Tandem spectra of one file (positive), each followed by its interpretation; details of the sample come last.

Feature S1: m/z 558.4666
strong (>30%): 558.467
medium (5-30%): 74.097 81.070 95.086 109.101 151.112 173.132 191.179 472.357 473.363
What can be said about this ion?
Low-mass fragments fit 151.112 C10H15O+, 109.101 C8H13+, 95.086 C7H11+, 81.070 C6H9+. RT 675 s.

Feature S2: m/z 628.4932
strong (>30%): 74.097 [C4H12N+] 81.070 [C6H9+] 95.086 [C7H11+] 133.101 145.101 147.117 159.117 173.132 381.351 [C28H45+] 395.367 [C29H47+]
Best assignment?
Tentative composition C39H66NO5+. RT 674 s.

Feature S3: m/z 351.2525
strong (>30%): 60.045 69.070 [C5H9+] 139.112 [C9H15O+]
medium (5-30%): 55.055 [C4H7+] 57.071 [C4H9+] 69.034 [C4H5O+] 81.070 [C6H9+] 95.086 [C7H11+] 140.115 351.252 [C21H35O4+ (precursor)]
Which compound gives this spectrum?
Likely formula C21H34O4 ([M+H]+, ion C21H35O4+). RT 673 s.

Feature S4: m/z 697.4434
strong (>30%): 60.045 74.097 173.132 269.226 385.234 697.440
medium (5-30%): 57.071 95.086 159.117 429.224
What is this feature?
Low-mass fragments fit 95.086 C7H11+. RT 673 s.

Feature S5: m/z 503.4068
strong (>30%): 503.405 [C30H56NaO4+ (precursor)]
medium (5-30%): 57.071 [C4H9+] 69.070 [C5H9+] 71.086 [C5H11+] 74.097 81.070 [C6H9+] 95.086 [C7H11+] 97.102 [C7H13+] 109.101 [C8H13+] 135.117
Best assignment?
Tentative composition C30H56NaO4+. This ion alone may not settle the call. RT 677 s.

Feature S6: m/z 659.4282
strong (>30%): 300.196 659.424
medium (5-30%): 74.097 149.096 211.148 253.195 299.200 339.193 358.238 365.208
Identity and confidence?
Low-mass fragments fit 149.096 C10H13O+. RT 669 s.

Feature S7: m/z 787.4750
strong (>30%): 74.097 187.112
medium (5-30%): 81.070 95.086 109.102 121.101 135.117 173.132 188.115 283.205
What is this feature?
Low-mass fragments fit 109.102 C8H13+, 95.086 C7H11+, 81.070 C6H9+. RT 673 s.

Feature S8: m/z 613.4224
strong (>30%): 74.097 173.132 613.420 [C34H62O7P+ (precursor)]
medium (5-30%): 81.070 [C6H9+] 95.086 [C7H11+] 109.101 [C8H13+] 121.101 191.179 [C14H23+] 255.211 [C19H27+] 256.206
Best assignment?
Tentative composition C34H62O7P+. This ion alone may not settle the call. RT 672 s.

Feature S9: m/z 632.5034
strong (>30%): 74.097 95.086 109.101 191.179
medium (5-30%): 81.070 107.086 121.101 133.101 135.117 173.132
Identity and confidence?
Formula candidates: C42H66NO3+ 0.78. Assuming C42H66NO3+: peaks explained: 191.179 C14H23+, 109.101 C8H13+, 107.086 C8H11+, 95.086 C7H11+, 81.070 C6H9+, 74.097 C4H12N+. RT 679 s.

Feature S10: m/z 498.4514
strong (>30%): 57.071 [C4H9+] 69.070 [C5H9+] 71.086 [C5H11+] 74.097 [C4H12N+] 81.070 [C6H9+] 95.086 [C7H11+] 109.101 [C8H13+] 151.112 [C10H15O+] 191.179 [C14H23+] 463.414 [C30H55O3+]
Best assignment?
Tentative composition C30H60NO4+. RT 678 s.

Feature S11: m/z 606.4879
strong (>30%): 74.097 [C4H12N+] 95.086 [C7H11+] 173.132 191.179 [C14H23+]
medium (5-30%): 57.071 [C4H9+] 69.070 [C5H9+] 81.070 [C6H9+] 109.101 [C8H13+] 121.101 135.117
Identity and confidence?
Tentative composition C40H64NO3+. This ion alone may not settle the call. RT 677 s.

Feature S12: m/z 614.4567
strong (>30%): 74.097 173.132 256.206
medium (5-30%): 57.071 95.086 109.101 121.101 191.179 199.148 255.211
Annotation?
Low-mass fragments fit 109.101 C8H13+, 95.086 C7H11+, 74.097 C4H12N+. RT 676 s.

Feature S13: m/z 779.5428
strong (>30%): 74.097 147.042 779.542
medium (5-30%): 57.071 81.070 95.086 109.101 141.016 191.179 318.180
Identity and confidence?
Low-mass fragments fit 109.101 C8H13+, 95.086 C7H11+, 81.070 C6H9+, 74.097 C4H12N+. RT 675 s.

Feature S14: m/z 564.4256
strong (>30%): 74.097 [C4H12N+] 81.070 [C6H9+] 95.086 [C7H11+] 123.117 151.112 [C10H15O+] 375.253 [C23H35O4+]
medium (5-30%): 57.071 [C4H9+] 67.055 [C5H7+] 69.070 [C5H9+] 109.101 [C8H13+]
What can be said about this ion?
Tentative composition C33H58NO6+. RT 679 s.

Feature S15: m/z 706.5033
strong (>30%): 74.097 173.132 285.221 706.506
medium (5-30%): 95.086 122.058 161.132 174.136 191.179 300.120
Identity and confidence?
Low-mass fragments fit 95.086 C7H11+. RT 680 s.

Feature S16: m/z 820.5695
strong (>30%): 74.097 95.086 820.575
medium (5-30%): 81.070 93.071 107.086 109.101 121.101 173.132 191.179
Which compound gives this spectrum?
Low-mass fragments fit 109.101 C8H13+, 107.086 C8H11+, 95.086 C7H11+, 81.070 C6H9+. RT 669 s.

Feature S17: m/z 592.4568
strong (>30%): 74.097
medium (5-30%): 57.071 [C4H9+] 60.045 69.070 [C5H9+] 81.070 [C6H9+] 95.086 [C7H11+] 109.101 [C8H13+] 123.117 135.117 191.179 [C14H23+]
What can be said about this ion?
Tentative composition C35H62NO6+. RT 676 s.

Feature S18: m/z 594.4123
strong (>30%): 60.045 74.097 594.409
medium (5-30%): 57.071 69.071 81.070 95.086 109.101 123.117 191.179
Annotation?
Low-mass fragments fit 109.101 C8H13+, 95.086 C7H11+, 81.070 C6H9+. RT 677 s.

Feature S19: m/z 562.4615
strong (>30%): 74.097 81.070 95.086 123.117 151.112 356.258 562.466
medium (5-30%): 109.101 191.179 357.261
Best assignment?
Formula candidates: C38H60NO2+ 0.85. Assuming C38H60NO2+: assigned ions: 356.258 C23H34NO2+, 191.179 C14H23+, 151.112 C10H15O+, 109.101 C8H13+, 95.086 C7H11+, 81.070 C6H9+, 74.097 C4H12N+. RT 678 s.

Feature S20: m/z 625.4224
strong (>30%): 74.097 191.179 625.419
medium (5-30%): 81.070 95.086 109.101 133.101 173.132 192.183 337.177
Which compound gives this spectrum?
Low-mass fragments fit 109.101 C8H13+, 95.086 C7H11+, 81.070 C6H9+, 74.097 C4H12N+. RT 671 s.

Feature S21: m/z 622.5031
strong (>30%): 74.097
medium (5-30%): 57.071 [C4H9+] 81.070 [C6H9+] 95.086 [C7H11+] 109.101 [C8H13+] 121.101 135.117 173.132 187.112 [C13H15O+] 191.179 [C14H23+]
What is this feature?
Tentative composition C37H68NO6+. RT 670 s.

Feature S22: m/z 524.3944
strong (>30%): 69.070 [C5H9+] 139.112 [C9H15O+] 351.253 [C21H35O4+]
medium (5-30%): 55.055 [C4H7+] 74.097 [C4H12N+] 89.060 95.086 [C7H11+] 140.115 252.157 352.256
What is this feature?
Tentative composition C30H54NO6+. RT 672 s.

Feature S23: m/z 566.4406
strong (>30%): 67.055 [C5H7+] 69.070 [C5H9+] 81.070 [C6H9+] 83.086 [C6H11+] 93.070 [C7H9+] 95.086 [C7H11+] 107.086 [C8H11+] 109.101 [C8H13+] 135.117 379.284 [C23H39O4+]
Which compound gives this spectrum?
Tentative composition C33H60NO6+. RT 671 s.

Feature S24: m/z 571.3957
strong (>30%): 67.055 [C5H7+] 93.070 [C7H9+] 107.086 [C8H11+] 135.117 379.284 [C23H39O4+] 401.266 [C23H38NaO4+] 457.401 [C29H54NaO2+] 458.404 571.396 [C33H56NaO6+ (precursor)]
medium (5-30%): 191.179 [C14H23+]
What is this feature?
Tentative composition C33H56NaO6+. RT 671 s.

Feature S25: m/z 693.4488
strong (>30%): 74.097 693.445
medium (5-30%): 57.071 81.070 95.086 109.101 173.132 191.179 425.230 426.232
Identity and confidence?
Low-mass fragments fit 109.101 C8H13+, 95.086 C7H11+, 81.070 C6H9+. RT 671 s.

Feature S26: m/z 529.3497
strong (>30%): 69.070 [C5H9+] 139.112 [C9H15O+] 351.252 [C21H35O4+]
medium (5-30%): 55.055 [C4H7+] 74.097 95.086 [C7H11+] 140.115 191.179 [C14H23+] 352.256 391.263 [C27H35O2+]
Annotation?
Tentative composition C30H50NaO6+. This ion alone may not settle the call. RT 672 s.

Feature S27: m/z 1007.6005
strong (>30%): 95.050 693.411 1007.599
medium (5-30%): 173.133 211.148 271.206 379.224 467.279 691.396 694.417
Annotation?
Low-mass fragments fit 95.050 C6H7O+. RT 678 s.

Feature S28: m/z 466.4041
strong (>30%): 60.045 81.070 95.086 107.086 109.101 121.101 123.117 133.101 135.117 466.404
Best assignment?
Low-mass fragments fit 109.101 C8H13+, 107.086 C8H11+, 95.086 C7H11+, 81.070 C6H9+. RT 676 s.

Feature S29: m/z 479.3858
strong (>30%): 479.387 [C33H51O2+ (precursor)]
weak (<5%): 74.097 81.070 [C6H9+] 89.060 95.086 [C7H11+] 109.101 [C8H13+] 121.101 191.179 [C14H23+] 216.806 274.216
Best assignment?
Tentative composition C33H51O2+. RT 670 s.

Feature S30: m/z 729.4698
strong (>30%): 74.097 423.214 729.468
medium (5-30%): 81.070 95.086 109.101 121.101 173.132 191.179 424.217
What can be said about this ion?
Low-mass fragments fit 109.101 C8H13+, 95.086 C7H11+, 81.070 C6H9+, 74.097 C4H12N+. RT 670 s.

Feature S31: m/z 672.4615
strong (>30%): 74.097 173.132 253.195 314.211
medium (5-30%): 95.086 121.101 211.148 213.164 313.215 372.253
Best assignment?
Low-mass fragments fit 95.086 C7H11+, 74.097 C4H12N+. RT 675 s.

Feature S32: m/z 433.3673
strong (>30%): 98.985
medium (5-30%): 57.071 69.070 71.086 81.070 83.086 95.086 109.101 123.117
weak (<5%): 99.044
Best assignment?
Tentative composition C28H49O3+. Much of the strong signal is not assigned to this ion. RT 673 s.

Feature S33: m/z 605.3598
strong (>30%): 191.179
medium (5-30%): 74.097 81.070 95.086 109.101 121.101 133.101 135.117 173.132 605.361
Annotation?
Low-mass fragments fit 109.101 C8H13+, 95.086 C7H11+, 81.070 C6H9+, 74.097 C4H12N+. RT 671 s.

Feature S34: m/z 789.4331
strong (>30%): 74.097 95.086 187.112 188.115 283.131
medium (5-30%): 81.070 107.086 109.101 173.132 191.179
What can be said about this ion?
Low-mass fragments fit 109.101 C8H13+, 107.086 C8H11+, 95.086 C7H11+, 81.070 C6H9+. RT 672 s.

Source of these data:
Source given for the study: environmental samples
Instrument: Q Exactive HF
Preparation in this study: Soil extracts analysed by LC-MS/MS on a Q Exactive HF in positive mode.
Setting: forest
Material: forest soil
Method: positive mode LC-MS/MS, Q Exactive HF
Study: Tuebingen Forest Soil Meta-Metabolome
Accession: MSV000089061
